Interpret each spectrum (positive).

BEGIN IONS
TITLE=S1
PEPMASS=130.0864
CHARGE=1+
57.0705 25 C4H9+ loss of C2H3NO2
70.0657 100 C4H8N+ loss of C2H4O2
71.0497 21 C4H7O+ loss of C2H5NO
74.0971 20 C4H12N+ loss of C2O2
84.0813 18 C5H10N+ loss of CH2O2
86.0605 20 C4H8NO+ loss of C2H4O
95.1304 13
104.9715 13
112.0873 18
112.1124 87
130.0865 23 C6H12NO2+ precursor
END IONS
C6H12NO2+; most likely C6H11NO2 as [M+H]+. No structure assigned. The spectrum may be mixed. Elutes at 8.2 min. Collision energy 30.

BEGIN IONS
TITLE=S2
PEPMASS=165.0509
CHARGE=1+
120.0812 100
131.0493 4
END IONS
Likely magnesium adduct ion: MgC6H9N2O2+. A better scan would help confirm this. Elutes at 8.2 min. Collision energy 30.

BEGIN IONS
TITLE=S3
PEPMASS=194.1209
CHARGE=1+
105.0374 100 C4H9OS+ loss of C4H11NO
END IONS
Ion formula probably C8H20NO2S+. Class: Organonitrogen compounds. Elutes at 8.5 min. Collision energy 30.

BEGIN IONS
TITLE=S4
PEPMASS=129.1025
59.0611 29 C2H7N2+ loss of C4H6O
68.0502 12 C4H6N+ loss of C2H7NO
70.0659 9 C4H8N+ loss of C2H5NO
71.0498 15 C4H7O+ loss of C2H6N2
71.0611 4 C3H7N2+ loss of C3H6O
85.0765 6 C4H9N2+ loss of C2H4O
88.0763 3 C4H10NO+ loss of C2H3N
111.0920 42 C6H11N2+ loss of H2O
112.0760 4 C6H10NO+ loss of NH3
112.1124 3
129.1025 100 C6H13N2O+ precursor
END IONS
C6H13N2O+; most likely C6H12N2O as [M+H]+. No structure assigned. Elutes at 8.4 min. Collision energy 30.

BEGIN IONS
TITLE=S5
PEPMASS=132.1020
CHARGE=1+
86.0970 100 C5H12N+ loss of CH2O2
END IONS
C6H14NO2+; most likely C6H13NO2 as [M+H]+. No structure assigned. Class: Carboxylic acids and derivatives. Elutes at 8.3 min. Collision energy 30.
Structure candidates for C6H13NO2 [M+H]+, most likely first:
  Isoleucine, CCC(C)C(N)C(=O)O: 0.27
  Leucine, CC(C)CC(N)C(=O)O: 0.05
  not listed: 0.68

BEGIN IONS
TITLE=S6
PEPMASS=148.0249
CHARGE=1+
88.0222 30 C3H6NS+ loss of C2H4S
148.0250 100 C5H10NS2+ precursor
END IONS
Ion formula C5H10NS2+; adduct and structure open. Elutes at 8.5 min. Collision energy 30.

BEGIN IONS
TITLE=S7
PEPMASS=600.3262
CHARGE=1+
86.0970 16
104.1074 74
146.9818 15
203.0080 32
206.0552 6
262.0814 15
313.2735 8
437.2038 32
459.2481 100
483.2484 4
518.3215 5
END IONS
Fragments with one fitting formula: 104.1074 C5H14NO+, 86.0970 C5H12N+. Formula: undetermined. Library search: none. Elutes at 8.2 min. Collision energy 30.

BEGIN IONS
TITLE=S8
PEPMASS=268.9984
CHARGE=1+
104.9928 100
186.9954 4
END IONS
Likely salt cluster ion: C6H9O6Na4+. A better scan would help confirm this. Elutes at 8.3 min. Collision energy 30.

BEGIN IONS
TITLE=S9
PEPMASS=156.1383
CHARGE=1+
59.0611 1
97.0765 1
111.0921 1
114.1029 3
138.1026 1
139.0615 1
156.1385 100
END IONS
Ion formula C9H18NO+; adduct and structure open. Another ion of the same compound would help confirm this. Elutes at 8.3 min. Collision energy 30.

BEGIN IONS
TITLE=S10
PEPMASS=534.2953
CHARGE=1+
86.0970 19 C5H12N+
104.1075 100 C5H14NO+
475.2212 5
END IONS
Likely the lipid LPC 16:0 (C24H50NO7P, [M+K]+). Elutes at 8.1 min. Collision energy 30.

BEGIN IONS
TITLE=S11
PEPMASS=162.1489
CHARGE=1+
72.0814 1 C4H10N+ loss of C4H10O2
86.0969 1 C5H12N+ loss of C3H8O2
100.1125 1 C6H14N+ loss of C2H6O2
102.0916 1 C5H12NO+ loss of C3H8O
116.1073 1 C6H14NO+ loss of C2H6O
118.1229 5 C6H16NO+ loss of C2H4O
134.1176 1 C6H16NO2+ loss of C2H4
138.9928 2
162.1490 100 C8H20NO2+ precursor
END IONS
C8H20NO2+; most likely C8H20NO2 as [M]+. No structure assigned. Class: Organonitrogen compounds. Elutes at 8.4 min. Collision energy 30.
Structure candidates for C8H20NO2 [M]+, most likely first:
  diethyl-bis(2-hydroxyethyl)azanium, CC[N+](CC)(CCO)CCO: 0.49
  triethyl(2-hydroxyethoxy)azanium, CC[N+](CC)(CC)OCCO: 0.03
  not listed: 0.48

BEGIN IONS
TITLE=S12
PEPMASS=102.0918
70.0658 4 C4H8N+ loss of CH4O
72.0815 100 C4H10N+ loss of CH2O
102.0919 60 C5H12NO+ precursor
END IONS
Ion formula probably C5H12NO+. Elutes at 8.6 min. Collision energy 30.

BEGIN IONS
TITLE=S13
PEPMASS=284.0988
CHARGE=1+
152.0568 100 C5H6N5O+
END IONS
C10H14N5O5+; most likely C10H13N5O5 as [M+H]+. No structure assigned. Elutes at 8.5 min. Collision energy 30.
Structure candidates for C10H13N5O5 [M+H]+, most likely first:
  Guanosine, Nc1nc2c(ncn2C2OC(CO)C(O)C2O)c(=O)[nH]1: 0.32
  Crotonoside, Nc1nc(O)nc2c1ncn2C1OC(CO)C(O)C1O: 0.07
  OCC1OC(n2cnc3c(NO)ncnc32)C(O)C1O: 0.03
  not listed: 0.58

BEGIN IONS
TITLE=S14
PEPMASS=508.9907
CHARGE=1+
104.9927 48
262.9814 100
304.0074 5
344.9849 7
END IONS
Likely inorganic or metal-containing ion. Elutes at 8.8 min. Collision energy 30.

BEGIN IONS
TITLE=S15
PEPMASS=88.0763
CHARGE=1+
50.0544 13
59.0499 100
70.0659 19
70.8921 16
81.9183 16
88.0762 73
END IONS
Losses from the precursor: H2O to 70.0659. Fragments with one fitting formula: 70.0659 C4H8N+, 59.0499 C3H7O+. Formula: undetermined. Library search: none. Elutes at 8.4 min. Collision energy 30.

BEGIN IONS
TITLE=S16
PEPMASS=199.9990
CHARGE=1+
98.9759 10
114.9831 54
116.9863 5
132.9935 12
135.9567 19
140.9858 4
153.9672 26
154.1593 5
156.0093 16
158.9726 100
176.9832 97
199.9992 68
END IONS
Likely inorganic or metal-containing ion. Elutes at 8.6 min. Collision energy 30.

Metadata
Organism or sample type: Mus musculus
MS platform: Thermo Q Exactive HF-X Orbitrap
Treatment: fed (control)
Genotype: wild type
Material: Liver
Method: HILIC positive mode
Extract: acetonitrile/methanol/water 4/4/2
Sample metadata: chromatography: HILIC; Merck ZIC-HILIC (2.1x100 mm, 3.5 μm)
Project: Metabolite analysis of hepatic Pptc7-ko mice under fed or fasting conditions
